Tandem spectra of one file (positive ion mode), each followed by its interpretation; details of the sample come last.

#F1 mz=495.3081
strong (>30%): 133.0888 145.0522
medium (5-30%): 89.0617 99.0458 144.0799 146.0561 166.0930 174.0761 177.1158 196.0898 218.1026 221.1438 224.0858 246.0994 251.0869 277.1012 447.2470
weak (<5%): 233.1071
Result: Formula candidates: C26H43N2O7+ 0.08. Small ions: 99.0458 C5H7O2+, 89.0617 C4H9O2+. Elutes at 241 s.

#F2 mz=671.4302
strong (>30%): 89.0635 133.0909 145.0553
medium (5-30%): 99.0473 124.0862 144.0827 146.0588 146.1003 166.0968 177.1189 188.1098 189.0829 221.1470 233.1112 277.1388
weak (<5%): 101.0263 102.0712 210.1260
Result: Ion formula probably C38H59N2O8+. This ion alone may not settle the call. Some main peaks are unassigned, so the spectrum may be mixed. Elutes at 258 s.

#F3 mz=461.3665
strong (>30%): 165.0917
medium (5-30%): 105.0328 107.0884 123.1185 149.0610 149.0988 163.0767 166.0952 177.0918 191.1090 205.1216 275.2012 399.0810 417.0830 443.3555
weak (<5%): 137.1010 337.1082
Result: Ion C29H49O4+, likely [M+H]+ of C29H48O4; structure open. Likely class: Prenol lipids. (p = 0.82). Elutes at 369 s.
Annotated peaks: 105.0328 C7H5O+ | 123.1185 C9H15+ | 149.0610 C9H9O2+ | 163.0767 C10H11O2+ | 165.0917 C10H13O2+ | 177.0918 C11H13O2+ | 191.1090 C12H15O2+ | 205.1216 C13H17O2+ | 275.2012 C18H27O2+ (C11H22O2 lost) | 443.3555 C29H47O3+ (H2O lost)
Ranked candidates for C29H48O4 [M+H]+: 13'-carboxy-alpha-tocopherol, Cc1c(C)c2c(c(C)c1O)CCC(C)(CCCC(C)CCCC(C)CCCC(C)C(=O)O)O2, p=0.47 | Cc1c(O)cc2c(c1C)OC(C)(CCCC(C)C(CCC(C)CCCC(C)C)C(=O)O)CC2, p=0.05 | none of these, p=0.48

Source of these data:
Species: Homo sapiens
Instrument: maXis
Preparation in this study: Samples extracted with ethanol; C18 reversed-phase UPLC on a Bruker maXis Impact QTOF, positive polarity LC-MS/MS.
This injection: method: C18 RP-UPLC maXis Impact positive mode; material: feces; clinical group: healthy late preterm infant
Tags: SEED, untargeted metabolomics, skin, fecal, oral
